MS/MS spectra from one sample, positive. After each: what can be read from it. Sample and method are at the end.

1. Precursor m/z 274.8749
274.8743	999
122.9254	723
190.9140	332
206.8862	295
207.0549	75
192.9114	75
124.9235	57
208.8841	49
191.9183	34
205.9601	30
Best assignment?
Likely inorganic or metal-containing ion. Confidence 0.80. tR 1.1 min.

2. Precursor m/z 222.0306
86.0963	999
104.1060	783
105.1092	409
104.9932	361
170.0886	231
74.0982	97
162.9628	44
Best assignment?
Likely Phosphocholine, C[N+](C)(C)CCOP(=O)([O-])O (C5H14NO4P, [M+K]+). This scan alone may not settle the call. Confidence 0.76. tR 1.3 min.
Ranked candidates for C5H14NO4P [M+K]+: Phosphocholine, C[N+](C)(C)CCOP(=O)([O-])O: 76% | none of these: 24%

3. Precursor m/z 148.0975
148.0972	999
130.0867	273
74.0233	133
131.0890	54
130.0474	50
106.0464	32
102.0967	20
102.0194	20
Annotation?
Neutral losses: H2O to 130.0867. The ion is C6H14NO3+. Likely class: Carboxylic acids and derivatives. This scan alone may not settle the call. Confidence 0.98. tR 1.6 min.

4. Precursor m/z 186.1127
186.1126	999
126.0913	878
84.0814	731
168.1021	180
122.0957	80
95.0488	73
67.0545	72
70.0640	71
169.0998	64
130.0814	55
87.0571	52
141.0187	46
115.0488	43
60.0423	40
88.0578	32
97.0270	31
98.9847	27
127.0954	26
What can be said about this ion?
Neutral losses: H2O to 168.1021, C2H4O2 to 126.0913. Main product ions: 126.0913 C7H12NO+, 84.0814 C5H10N+. Ion C9H16NO3+, likely [M+H]+ of C9H15NO3; structure open. Confidence 0.80. tR 1.8 min.

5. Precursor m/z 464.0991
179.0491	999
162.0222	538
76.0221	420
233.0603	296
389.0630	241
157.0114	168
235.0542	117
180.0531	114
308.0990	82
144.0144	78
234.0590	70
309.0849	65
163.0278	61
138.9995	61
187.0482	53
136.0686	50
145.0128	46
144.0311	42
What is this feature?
Neutral losses: C2H5NO2 to 389.0630. Tentative formulas, best first: C16H22N3O11S+ 0.41. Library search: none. tR 5.1 min.

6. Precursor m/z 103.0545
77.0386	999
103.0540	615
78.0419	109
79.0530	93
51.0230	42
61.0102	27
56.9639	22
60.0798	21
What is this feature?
The ion is C8H7+. This scan alone may not settle the call. Confidence 0.98. tR 5.6 min.

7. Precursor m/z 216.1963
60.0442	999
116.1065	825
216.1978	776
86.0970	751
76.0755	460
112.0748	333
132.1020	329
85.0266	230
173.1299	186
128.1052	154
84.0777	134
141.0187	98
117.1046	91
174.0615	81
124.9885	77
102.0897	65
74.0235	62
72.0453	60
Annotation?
Tentative formulas, best first: C12H26NO2+ 0.59. If C12H26NO2+: assigned ions: 132.1020 C6H14NO2+, 116.1065 C6H14NO+, 112.0748 C6H10NO+, 86.0970 C5H12N+, 76.0755 C3H10NO+, 60.0442 C2H6NO+. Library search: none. tR 6.0 min.

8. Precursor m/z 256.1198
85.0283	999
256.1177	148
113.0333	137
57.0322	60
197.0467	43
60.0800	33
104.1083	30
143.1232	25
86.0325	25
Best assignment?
By mass alone: 85.0283 C4H5O2+. Commonly read as 85.0283 (the acylcarnitine marker), though other structures fit. Tentative formulas, best first: C12H18NO5+ 0.42. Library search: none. tR 6.0 min.

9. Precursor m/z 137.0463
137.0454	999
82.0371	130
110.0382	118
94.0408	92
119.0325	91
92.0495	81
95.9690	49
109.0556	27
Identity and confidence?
Neutral losses: HNCO to 94.0408. The ion is C5H5N4O+. This scan alone may not settle the call. tR 6.3 min.

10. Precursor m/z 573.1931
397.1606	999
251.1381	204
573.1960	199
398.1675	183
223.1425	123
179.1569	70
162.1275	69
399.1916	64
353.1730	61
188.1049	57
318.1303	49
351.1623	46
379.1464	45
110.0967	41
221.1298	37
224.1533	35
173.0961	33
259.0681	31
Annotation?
Neutral losses: C6H8O6 to 397.1606. By mass alone: 162.1275 C11H16N+. Tentative formulas, best first: C33H31N2NaO4P+ 0.15. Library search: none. tR 6.6 min.

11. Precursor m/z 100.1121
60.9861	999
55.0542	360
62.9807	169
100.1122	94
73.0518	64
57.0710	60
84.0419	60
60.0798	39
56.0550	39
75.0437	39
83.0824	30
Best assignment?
Neutral losses: C2H7N to 55.0542. Peaks explained: 57.0710 C4H9+, 55.0542 C4H7+. The ion is C6H14N+. Much of the strong signal is not assigned to this ion. tR 6.7 min.

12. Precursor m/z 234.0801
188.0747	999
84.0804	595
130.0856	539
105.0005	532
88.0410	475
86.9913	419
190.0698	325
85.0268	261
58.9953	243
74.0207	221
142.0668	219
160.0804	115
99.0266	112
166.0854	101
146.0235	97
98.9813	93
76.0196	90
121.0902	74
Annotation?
Ion C9H16NO4S+, likely [M+H]+ of C9H15NO4S; structure open. Likely class: Carboxylic acids and derivatives. This scan alone may not settle the call. Confidence 0.92. tR 6.7 min.
Ranked candidates for C9H15NO4S [M+H]+: CC(C)CC1(C(=O)O)NC(C(=O)O)CS1 (in silico): 16% | none of these: 84%

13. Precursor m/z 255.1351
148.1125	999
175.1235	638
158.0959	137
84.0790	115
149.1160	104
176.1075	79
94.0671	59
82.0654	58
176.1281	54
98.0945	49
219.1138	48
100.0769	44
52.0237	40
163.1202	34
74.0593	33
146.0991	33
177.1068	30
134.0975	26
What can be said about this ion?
Fragments: 175.1235 C11H15N2+, 158.0959 C11H12N+, 148.1125 C10H14N+. [M+H]+ of C12H18N2O4; best candidate, uncertain: pyrraline, NC(CCCCn1c(C=O)ccc1CO)C(=O)O. Likely class: Carboxylic acids and derivatives. Confidence 0.68. tR 6.9 min.
Ranked candidates for C12H18N2O4 [M+H]+: pyrraline, NC(CCCCn1c(C=O)ccc1CO)C(=O)O: 68% | NC(CCCCc1cc(CO)[nH]c1C=O)C(=O)O: 4% | none of these: 28%

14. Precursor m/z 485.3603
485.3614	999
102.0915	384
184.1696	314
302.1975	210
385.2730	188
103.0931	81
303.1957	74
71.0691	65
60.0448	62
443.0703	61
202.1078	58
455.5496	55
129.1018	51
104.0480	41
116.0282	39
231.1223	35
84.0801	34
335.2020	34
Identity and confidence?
Peaks explained: 184.1696 C11H22NO+, 102.0915 C5H12NO+. Tentative composition C26H49N2O6+. Confidence 0.78. tR 7.1 min.
Ranked candidates for C26H48N2O6 [M+H]+: CC1(C)CC(OC(=O)CCC(=O)OC2CC(C)(C)N(CCO)C(C)(C)C2)CC(C)(C)N1CCO: 23% | CC(O)N1C(C)(C)CC(OC(=O)CCC(=O)OC2CC(C)(C)N(C(C)O)C(C)(C)C2)CC1(C)C: 13% | CCON1C(C)(C)CC(OC(=O)CCC(=O)OC2CC(C)(C)N(OCC)C(C)(C)C2)CC1(C)C: 12% | none of these: 52%

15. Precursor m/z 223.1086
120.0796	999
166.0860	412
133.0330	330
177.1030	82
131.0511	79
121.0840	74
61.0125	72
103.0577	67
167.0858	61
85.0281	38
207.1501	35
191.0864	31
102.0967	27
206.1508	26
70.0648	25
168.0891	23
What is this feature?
Tentative composition C11H15N2O3+. This ion alone may not settle the call. tR 7.2 min.

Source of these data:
Sample origin: Homo sapiens
Mass spectrometer: 6545 Q-TOF LC/MS
Preparation in this study: 5 million A549 cells extracted with cold methanol/water, lyophilized, redissolved in acetonitrile/water; Agilent 1290 UHPLC with Poroshell 120 SB-C18 column, Agilent 6545 Q-TOF.
Material: lung cancer cell lysate
Strain: A549
Dataset: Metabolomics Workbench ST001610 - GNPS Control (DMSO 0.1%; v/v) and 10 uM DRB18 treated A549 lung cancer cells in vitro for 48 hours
